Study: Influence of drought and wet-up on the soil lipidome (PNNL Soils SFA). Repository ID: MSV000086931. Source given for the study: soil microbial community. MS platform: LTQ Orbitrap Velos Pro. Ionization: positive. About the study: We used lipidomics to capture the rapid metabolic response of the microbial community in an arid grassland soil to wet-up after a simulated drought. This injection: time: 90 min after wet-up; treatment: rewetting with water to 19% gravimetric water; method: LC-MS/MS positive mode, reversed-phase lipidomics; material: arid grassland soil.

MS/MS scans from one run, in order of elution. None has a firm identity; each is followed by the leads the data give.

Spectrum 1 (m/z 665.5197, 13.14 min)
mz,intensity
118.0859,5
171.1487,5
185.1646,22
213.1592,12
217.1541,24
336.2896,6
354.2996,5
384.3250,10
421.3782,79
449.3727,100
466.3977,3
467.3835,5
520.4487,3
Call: Tentative composition C37H69N4O6+. Confidence 0.63.
Annotated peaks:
- 118.0859 C5H12NO2+
- 171.1487 C9H19N2O+
- 185.1646 C10H21N2O+
- 213.1592 C11H21N2O2+
- 217.1541 C10H21N2O3+
- 336.2896 C21H38NO2+
- 354.2996 C21H40NO3+
- 384.3250 C26H42NO+
- 421.3782 C26H49N2O2+
- 449.3727 C27H49N2O3+
- 467.3835 C27H51N2O4+ (C10H18N2O2 lost)

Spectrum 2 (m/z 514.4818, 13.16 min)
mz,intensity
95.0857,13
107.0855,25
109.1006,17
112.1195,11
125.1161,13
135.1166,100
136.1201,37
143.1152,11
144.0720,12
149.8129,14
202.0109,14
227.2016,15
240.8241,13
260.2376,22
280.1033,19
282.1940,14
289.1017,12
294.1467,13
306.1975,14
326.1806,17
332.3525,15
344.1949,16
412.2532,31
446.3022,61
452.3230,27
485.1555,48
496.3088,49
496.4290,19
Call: Tentative composition C31H64NO4+.

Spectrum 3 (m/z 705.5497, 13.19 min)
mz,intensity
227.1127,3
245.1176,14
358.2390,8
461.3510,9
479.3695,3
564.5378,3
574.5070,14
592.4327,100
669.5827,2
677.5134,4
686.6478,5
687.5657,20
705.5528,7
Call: Ranked ion formulas (unconfirmed): C38H78N2O7P+ (60% of fragment height).

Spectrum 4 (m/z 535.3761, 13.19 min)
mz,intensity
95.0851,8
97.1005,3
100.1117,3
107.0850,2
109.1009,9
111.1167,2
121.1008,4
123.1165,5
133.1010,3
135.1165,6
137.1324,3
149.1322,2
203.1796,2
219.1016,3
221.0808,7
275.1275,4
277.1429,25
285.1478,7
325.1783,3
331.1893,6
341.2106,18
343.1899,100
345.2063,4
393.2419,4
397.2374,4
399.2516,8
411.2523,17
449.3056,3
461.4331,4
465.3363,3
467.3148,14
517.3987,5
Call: Tentative composition C35H51O4+. Class: Prenol lipids. Confidence 0.76.
Annotated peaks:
- 95.0851 C7H11+
- 109.1009 C8H13+
- 123.1165 C9H15+
- 135.1165 C10H15+
- 221.0808 C12H13O4+
- 275.1275 C16H19O4+
- 277.1429 C16H21O4+
- 285.1478 C18H21O3+
- 331.1893 C20H27O4+
- 341.2106 C22H29O3+ (C13H22O lost)
- 343.1899 C21H27O4+ (C14H24 lost)
- 397.2374 C25H33O4+ (C10H18 lost)
- 399.2516 C25H35O4+ (C10H16 lost)
- 411.2523 C26H35O4+ (C9H16 lost)
- 467.3148 C30H43O4+ (C5H8 lost)

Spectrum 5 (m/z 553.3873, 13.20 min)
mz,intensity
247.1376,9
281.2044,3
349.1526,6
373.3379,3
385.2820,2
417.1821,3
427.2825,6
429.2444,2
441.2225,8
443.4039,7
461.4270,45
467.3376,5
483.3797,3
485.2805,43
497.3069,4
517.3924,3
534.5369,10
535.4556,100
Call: The ion is C35H53O5+. A better scan would help confirm this. Much of the strong signal is not assigned to this ion.

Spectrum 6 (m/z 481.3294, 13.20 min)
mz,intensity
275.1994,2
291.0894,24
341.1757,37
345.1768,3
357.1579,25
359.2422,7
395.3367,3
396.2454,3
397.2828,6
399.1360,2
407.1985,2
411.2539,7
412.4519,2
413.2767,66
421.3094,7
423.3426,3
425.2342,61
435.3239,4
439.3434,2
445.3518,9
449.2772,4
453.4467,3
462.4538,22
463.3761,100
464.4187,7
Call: Tentative composition C31H45O4+. A better scan would help confirm this. Much of the strong signal is not assigned to this ion.

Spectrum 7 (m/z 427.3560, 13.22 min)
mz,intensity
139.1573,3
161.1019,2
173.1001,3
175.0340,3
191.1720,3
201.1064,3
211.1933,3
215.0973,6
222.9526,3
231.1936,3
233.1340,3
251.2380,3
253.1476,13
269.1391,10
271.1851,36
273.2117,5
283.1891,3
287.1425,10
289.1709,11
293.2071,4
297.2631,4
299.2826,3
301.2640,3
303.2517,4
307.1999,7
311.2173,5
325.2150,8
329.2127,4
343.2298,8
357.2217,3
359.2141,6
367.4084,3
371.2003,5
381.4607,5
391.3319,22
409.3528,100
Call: The ion is C29H47O2+. A better scan would help confirm this. Much of the strong signal is not assigned to this ion.

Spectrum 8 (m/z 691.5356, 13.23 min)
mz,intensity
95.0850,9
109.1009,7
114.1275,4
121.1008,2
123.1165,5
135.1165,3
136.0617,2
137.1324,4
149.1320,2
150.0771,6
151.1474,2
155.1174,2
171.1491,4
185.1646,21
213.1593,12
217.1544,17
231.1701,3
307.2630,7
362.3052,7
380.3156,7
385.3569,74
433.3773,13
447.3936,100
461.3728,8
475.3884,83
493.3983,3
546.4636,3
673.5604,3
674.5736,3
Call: Low-mass fragments fit 109.1009 C8H13+, 95.0850 C7H11+. Ranked ion formulas (unconfirmed): C37H76N2O7P+ (92% of fragment height); C39H71N4O6+ (92% of fragment height).

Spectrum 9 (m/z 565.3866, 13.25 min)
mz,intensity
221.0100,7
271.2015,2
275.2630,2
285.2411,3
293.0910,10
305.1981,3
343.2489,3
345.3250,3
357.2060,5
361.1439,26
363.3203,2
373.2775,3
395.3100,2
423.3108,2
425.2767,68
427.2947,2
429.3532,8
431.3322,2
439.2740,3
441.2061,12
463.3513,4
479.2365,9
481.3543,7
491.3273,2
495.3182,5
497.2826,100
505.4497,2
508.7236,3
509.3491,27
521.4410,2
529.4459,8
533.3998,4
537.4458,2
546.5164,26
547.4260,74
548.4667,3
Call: Tentative composition C36H53O5+. A better scan would help confirm this. Much of the strong signal is not assigned to this ion.

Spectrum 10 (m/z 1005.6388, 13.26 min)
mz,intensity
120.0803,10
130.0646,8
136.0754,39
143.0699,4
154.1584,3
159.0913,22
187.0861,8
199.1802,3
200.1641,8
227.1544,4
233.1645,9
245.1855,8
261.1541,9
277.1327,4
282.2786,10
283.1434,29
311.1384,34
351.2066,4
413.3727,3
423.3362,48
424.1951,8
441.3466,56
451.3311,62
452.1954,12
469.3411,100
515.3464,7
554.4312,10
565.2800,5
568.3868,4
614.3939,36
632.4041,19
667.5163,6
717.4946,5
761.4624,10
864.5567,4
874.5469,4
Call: Low-mass fragments fit 159.0913 C10H11N2+, 136.0754 C8H10NO+, 130.0646 C9H8N+, 120.0803 C8H10N+. Possible markers: 159.0913 (tryptophan immonium), 136.0754 (tyrosine immonium).

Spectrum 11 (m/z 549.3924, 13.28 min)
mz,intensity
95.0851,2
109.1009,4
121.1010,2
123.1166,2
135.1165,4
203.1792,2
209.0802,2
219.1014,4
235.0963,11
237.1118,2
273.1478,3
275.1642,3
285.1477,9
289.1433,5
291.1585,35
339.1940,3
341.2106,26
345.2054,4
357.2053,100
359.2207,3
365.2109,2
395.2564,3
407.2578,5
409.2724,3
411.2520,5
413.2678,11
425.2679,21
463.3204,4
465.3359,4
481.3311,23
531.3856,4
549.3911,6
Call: Tentative composition C36H53O4+. Class: Prenol lipids. Confidence 0.79.
Annotated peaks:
- 109.1009 C8H13+
- 135.1165 C10H15+
- 235.0963 C13H15O4+
- 285.1477 C18H21O3+
- 289.1433 C17H21O4+
- 291.1585 C17H23O4+
- 341.2106 C22H29O3+
- 357.2053 C22H29O4+ (C14H24 lost)
- 407.2578 C27H35O3+ (C9H18O lost)
- 411.2520 C26H35O4+ (C10H18 lost)
- 413.2678 C26H37O4+ (C10H16 lost)
- 425.2679 C27H37O4+ (C9H16 lost)
- 465.3359 C31H45O3+ (C5H8O lost)
- 481.3311 C31H45O4+ (C5H8 lost)
- 549.3911 precursor

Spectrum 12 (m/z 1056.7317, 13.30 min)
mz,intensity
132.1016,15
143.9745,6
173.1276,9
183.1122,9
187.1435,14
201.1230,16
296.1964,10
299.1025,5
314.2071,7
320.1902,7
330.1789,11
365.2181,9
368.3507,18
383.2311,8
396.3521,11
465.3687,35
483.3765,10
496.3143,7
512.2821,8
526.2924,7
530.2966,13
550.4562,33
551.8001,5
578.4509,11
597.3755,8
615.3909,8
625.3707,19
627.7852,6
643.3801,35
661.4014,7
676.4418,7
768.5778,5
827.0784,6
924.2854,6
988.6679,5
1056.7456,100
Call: Precursor loses C5H8 to 988.6679. Low-mass fragments fit 132.1016 C6H14NO2+.

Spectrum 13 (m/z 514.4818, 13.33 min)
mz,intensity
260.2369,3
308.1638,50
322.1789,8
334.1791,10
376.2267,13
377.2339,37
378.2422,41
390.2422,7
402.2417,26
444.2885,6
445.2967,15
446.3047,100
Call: Tentative composition C31H64NO4+. A better scan would help confirm this. Much of the strong signal is not assigned to this ion.

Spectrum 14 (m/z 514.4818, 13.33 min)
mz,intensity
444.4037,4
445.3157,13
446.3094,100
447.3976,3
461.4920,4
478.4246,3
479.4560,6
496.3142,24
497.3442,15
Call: Tentative composition C31H64NO4+. A better scan would help confirm this. Much of the strong signal is not assigned to this ion.

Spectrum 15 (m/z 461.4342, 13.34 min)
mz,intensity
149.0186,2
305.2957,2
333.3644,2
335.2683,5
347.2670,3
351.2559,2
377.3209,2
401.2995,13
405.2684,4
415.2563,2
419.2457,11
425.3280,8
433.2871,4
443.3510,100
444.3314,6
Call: Tentative composition C31H57O2+. A better scan would help confirm this. Much of the strong signal is not assigned to this ion.
